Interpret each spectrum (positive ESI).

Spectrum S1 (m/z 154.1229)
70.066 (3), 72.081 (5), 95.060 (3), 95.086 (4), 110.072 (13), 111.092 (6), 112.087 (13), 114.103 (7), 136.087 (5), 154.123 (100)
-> Ion formula probably C9H16NO+. Observed at 420 s.

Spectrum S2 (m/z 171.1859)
72.045 (8), 72.081 (13, C4H10N+ loss of C6H13N), 89.071 (14), 95.086 (7), 100.112 (100, C6H14N+ loss of C4H9N), 101.116 (8), 113.108 (9, C6H13N2+ loss of C4H10), 128.144 (12, C8H18N+ loss of C2H5N), 130.061 (11), 154.123 (9)
-> C10H23N2+; most likely C10H22N2 as [M+H]+. No structure assigned. Observed at 420 s.

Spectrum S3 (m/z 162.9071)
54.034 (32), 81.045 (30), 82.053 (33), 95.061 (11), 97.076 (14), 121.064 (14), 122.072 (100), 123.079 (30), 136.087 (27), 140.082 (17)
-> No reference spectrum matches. No formula scored well. Observed at 421 s.

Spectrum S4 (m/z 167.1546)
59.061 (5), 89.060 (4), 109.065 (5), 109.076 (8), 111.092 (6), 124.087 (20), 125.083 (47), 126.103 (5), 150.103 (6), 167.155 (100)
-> Ion formula probably C10H19N2+. This spectrum alone may not be enough to confirm it. Observed at 423 s.

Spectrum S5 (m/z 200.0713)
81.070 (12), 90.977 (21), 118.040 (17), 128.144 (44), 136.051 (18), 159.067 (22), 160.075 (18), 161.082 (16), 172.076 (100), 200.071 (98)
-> Ion formula probably C12H10NO2+. This spectrum alone may not be enough to confirm it. Observed at 423 s.

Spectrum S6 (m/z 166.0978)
83.061 (15, C4H7N2+ loss of C4H5NO), 107.061 (11, C6H7N2+ loss of C2H5NO), 109.076 (10, C6H9N2+ loss of C2H3NO), 120.081 (15), 122.072 (13, C6H8N3+ loss of C2H4O), 124.087 (97, C6H10N3+ loss of C2H2O), 125.083 (100), 148.087 (14, C8H10N3+ loss of H2O), 150.103 (9), 166.098 (26, precursor)
-> C8H12N3O+; most likely C8H11N3O as [M+H]+. No structure assigned. Observed at 427 s.
Ranked candidates for C8H11N3O [M+H]+: N-(2,5-dimethylpyrimidin-4-yl)acetamide, CC(=O)Nc1nc(C)ncc1C (in silico): 0.09; CC(=O)Nc1cnc(C)nc1C (in silico): 0.04; CC(=O)Nc1nc(C)cnc1C (in silico): 0.04; not listed: 0.83

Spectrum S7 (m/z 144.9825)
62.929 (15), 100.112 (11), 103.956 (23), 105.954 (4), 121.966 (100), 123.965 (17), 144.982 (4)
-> Likely inorganic or metal-containing ion. Observed at 430 s.

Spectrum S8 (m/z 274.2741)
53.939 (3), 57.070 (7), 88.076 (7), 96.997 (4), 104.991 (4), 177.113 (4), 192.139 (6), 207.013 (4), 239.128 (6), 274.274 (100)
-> The ion is C16H36NO2+. Observed at 432 s.

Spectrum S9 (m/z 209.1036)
81.070 (22, C6H9+), 87.044 (37, C4H7O2+), 90.977 (67), 95.086 (18, C7H11+), 97.076 (18, C5H9N2+), 111.092 (20, C6H11N2+ loss of C3H2N2O2), 150.066 (30, C7H8N3O+ loss of C2H5NO), 163.098 (37, C8H11N4+ loss of CH2O2), 168.077 (100, C7H10N3O2+ loss of C2H3N), 175.097 (19)
-> Ion formula probably C9H13N4O2+. Observed at 433 s.

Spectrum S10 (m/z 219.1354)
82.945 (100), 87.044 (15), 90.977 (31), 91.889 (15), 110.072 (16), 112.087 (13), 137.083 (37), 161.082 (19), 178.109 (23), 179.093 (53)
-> The ion is C10H15N6+. Another ion of the same compound would help confirm this. Much of the strong signal is not assigned to this ion. Observed at 433 s.

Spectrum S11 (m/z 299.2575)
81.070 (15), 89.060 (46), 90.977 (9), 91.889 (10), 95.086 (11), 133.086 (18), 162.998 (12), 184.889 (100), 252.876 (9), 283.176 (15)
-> Ion formula probably C18H35O3+. A better scan would help confirm this. Much of the strong signal is not assigned to this ion. Observed at 434 s.

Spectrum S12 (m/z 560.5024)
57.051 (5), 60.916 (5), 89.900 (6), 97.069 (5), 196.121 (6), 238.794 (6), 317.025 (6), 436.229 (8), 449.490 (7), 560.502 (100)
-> The ion is C34H67NNaO3+. Another ion of the same compound would help confirm this. Observed at 435 s.

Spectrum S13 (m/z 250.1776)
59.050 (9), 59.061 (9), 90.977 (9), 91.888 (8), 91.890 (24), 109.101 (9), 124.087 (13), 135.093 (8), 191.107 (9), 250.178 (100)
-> Ion formula probably C13H25NNaO2+. A better scan would help confirm this. Observed at 438 s.

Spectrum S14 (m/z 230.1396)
95.086 (24, C7H11+), 109.101 (19, C8H13+), 147.067 (32, C7H7N4+ loss of C5H9N), 148.087 (18, C8H10N3+ loss of C4H6N2), 187.098 (17, C10H11N4+ loss of C2H5N), 188.094 (22, C9H10N5+ loss of C3H6), 188.106 (56, C10H12N4+•), 190.109 (19, C9H12N5+ loss of C3H4), 212.165 (37), 230.140 (100, precursor)
-> Ion formula probably C12H16N5+. Another ion of the same compound would help confirm this. Observed at 444 s.

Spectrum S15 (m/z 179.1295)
95.060 (22, C5H7N2+ loss of C4H8N2), 120.056 (6, C6H6N3+ loss of C3H9N), 135.117 (7), 136.087 (5, C7H10N3+ loss of C2H5N), 137.083 (100, C6H9N4+ loss of C3H6), 138.086 (8), 138.103 (8, C7H12N3+ loss of C2H3N), 139.098 (7, C6H11N4+ loss of C3H4), 161.082 (6), 179.130 (6, precursor)
-> C9H15N4+; most likely C9H14N4 as [M+H]+. No structure assigned. Observed at 444 s.

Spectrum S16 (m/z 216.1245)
80.948 (100), 90.977 (32), 134.072 (47, C7H8N3+ loss of C4H6N2), 173.083 (22, C9H9N4+ loss of C2H5N), 174.091 (55, C9H10N4+•), 175.099 (50, C9H11N4+ loss of C2H3N), 176.094 (23, C8H10N5+ loss of C3H4), 200.094 (22, C10H10N5+ loss of CH4), 200.107 (18, C11H12N4+•), 216.125 (47, precursor)
-> Ion formula probably C11H14N5+. This spectrum alone may not be enough to confirm it. Observed at 444 s.

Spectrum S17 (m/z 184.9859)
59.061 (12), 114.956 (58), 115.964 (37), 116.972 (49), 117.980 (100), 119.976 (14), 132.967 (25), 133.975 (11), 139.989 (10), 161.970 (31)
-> Likely inorganic or metal-containing ion. A better scan would help confirm this. Observed at 445 s.

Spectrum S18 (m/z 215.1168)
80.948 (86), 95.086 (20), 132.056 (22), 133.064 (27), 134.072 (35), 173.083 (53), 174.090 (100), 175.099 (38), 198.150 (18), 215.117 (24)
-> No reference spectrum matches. No formula scored well. Small ions: 173.083 C9H9N4+, 95.086 C7H11+. Observed at 445 s.

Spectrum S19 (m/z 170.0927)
59.061 (47, C2H7N2+), 72.081 (23, C4H10N+ loss of C3H2N2O2), 83.061 (29, C4H7N2+ loss of C3H5NO2), 85.076 (17, C4H9N2+ loss of C3H3NO2), 89.071 (18, C3H9N2O+ loss of C4H3NO), 98.071 (30, C4H8N3+ loss of C3H4O2), 100.112 (100), 111.092 (51, C6H11N2+ loss of CHNO2), 113.107 (19), 124.087 (47, C6H10N3+ loss of CH2O2)
-> C7H12N3O2+; most likely C7H11N3O2 as [M+H]+. No structure assigned. Observed at 446 s.
Ranked candidates: 1-Methyl-L-histidine, Cn1cnc(CC(N)C(=O)O)c1 as [M+H]+: 0.06; 3-methylhistidine, C[n+]1c[nH]cc1CC(N)C(=O)O as [M+H]+: 0.06; 2-(1H-imidazol-5-ylmethylamino)propanoic acid, CC(NCc1cnc[nH]1)C(=O)O as [M+H]+: 0.04; not listed: 0.84

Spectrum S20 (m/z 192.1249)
109.076 (26, C6H9N2+ loss of C3H5N3), 110.072 (33, C5H8N3+ loss of C4H6N2), 119.049 (28), 135.117 (66), 146.097 (24), 149.082 (100, C7H9N4+ loss of C2H5N), 150.103 (38, C8H12N3+ loss of CH2N2), 151.098 (56, C7H11N4+ loss of C2H3N), 175.098 (24, C9H11N4+ loss of NH3), 192.125 (69, precursor)
-> Ion formula probably C9H14N5+. Observed at 449 s.

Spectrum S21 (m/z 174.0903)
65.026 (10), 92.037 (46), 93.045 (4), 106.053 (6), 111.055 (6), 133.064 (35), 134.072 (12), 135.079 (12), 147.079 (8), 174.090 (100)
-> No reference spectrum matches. No formula scored well. Precursor loses HCN to 147.079. Small ions: 134.072 C7H8N3+. Observed at 451 s.

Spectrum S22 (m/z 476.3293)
57.070 (11, C4H9+), 235.052 (30, C12H12O3P+), 291.115 (52, C16H20O3P+), 292.118 (9), 347.177 (100, C20H28O3P+), 347.199 (5), 348.180 (22), 403.240 (32, C24H36O3P+ loss of C4H11N), 404.243 (11), 459.303 (12, C28H44O3P+ loss of NH3)
-> [M+NH4]+ of C28H43O3P; best candidate, uncertain: bis(2,4-ditert-butylphenyl) hydrogen phosphite, CC(C)(C)c1ccc(OP(O)Oc2ccc(C(C)(C)C)cc2C(C)(C)C)c(C(C)(C)C)c1. Class: Benzene and substituted derivatives. Observed at 452 s.
Ranked candidates for C28H43O3P [M+NH4]+: bis(2,4-ditert-butylphenyl) hydrogen phosphite, CC(C)(C)c1ccc(OP(O)Oc2ccc(C(C)(C)C)cc2C(C)(C)C)c(C(C)(C)C)c1: 0.59; not listed: 0.41

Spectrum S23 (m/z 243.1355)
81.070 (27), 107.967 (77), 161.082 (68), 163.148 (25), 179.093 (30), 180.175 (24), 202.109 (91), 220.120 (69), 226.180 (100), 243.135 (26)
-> The ion is C12H15N6+. Another ion of the same compound would help confirm this. Much of the strong signal is not assigned to this ion. Observed at 452 s.

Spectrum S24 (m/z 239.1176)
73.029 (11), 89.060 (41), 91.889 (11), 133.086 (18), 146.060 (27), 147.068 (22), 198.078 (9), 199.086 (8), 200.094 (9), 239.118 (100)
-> Ion formula probably C15H15N2O+. A better scan would help confirm this. Observed at 453 s.

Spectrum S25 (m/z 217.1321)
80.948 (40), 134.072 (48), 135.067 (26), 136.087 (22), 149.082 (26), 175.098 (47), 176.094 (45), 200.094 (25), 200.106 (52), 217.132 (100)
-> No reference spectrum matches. No formula scored well. Precursor loses NH3 to 200.106. Small ions: 149.082 C7H9N4+. Observed at 456 s.

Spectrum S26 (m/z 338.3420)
57.070 (34, C4H9+), 69.070 (55, C5H9+), 81.070 (32, C6H9+), 83.086 (59, C6H11+), 95.086 (37, C7H11+), 97.101 (50, C7H13+), 121.101 (28, C9H13+), 303.305 (33, C22H39+ loss of H2O + NH3), 321.316 (32, C22H41O+ loss of NH3), 338.342 (100, precursor)
-> C22H44NO+; most likely C22H43NO as [M+H]+. No structure assigned. Class: Fatty Acyls. Observed at 456 s.

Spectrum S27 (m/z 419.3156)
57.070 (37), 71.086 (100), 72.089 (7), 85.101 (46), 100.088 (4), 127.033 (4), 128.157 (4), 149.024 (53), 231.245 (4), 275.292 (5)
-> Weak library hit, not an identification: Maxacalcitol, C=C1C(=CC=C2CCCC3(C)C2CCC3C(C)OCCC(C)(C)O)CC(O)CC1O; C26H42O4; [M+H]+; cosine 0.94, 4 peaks. Candidate ion formulas, none certain: C26H43O4+ 0.85. If right, neutral C26H42O4, [M+H]+. If C26H43O4+: peaks explained: 149.024 C8H5O3+, 85.101 C6H13+, 71.086 C5H11+, 57.070 C4H9+. Observed at 457 s.

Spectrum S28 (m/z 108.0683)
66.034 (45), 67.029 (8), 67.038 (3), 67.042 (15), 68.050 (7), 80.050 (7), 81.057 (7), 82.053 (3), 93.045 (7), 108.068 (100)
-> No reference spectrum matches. No formula scored well. Precursor loses HCN to 81.057. Small ions: 93.045 C5H5N2+, 80.050 C5H6N+, 68.050 C4H6N+, 67.029 C3H3N2+, 66.034 C4H4N+. Observed at 459 s.

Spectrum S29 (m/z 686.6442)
57.070 (16, C4H9+), 81.070 (24, C6H9+), 83.086 (12, C6H11+), 95.086 (23, C7H11+), 97.101 (15, C7H13+), 109.101 (22, C8H13+), 135.117 (16, C10H15+), 245.227 (16, C18H29+), 263.237 (13, C18H31O+), 299.258 (100, C18H35O3+)
-> C45H84NO3+; most likely C45H80O3 as [M+NH4]+. No structure assigned. Observed at 459 s.

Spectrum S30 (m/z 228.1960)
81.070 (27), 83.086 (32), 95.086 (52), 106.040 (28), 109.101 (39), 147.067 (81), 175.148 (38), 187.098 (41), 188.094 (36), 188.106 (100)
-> C13H26NO2+; most likely C13H25NO2 as [M+H]+. No structure assigned. Observed at 460 s.

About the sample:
Organism: Homo sapiens
Acquired on: Q Exactive
Preparation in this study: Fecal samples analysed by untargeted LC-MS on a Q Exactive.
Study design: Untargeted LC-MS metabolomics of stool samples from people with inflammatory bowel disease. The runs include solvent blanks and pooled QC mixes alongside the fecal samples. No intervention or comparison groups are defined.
Material: feces
Clinical group: inflammatory bowel disease
Data set: IBD Stool Samples Metabolomics
Accession: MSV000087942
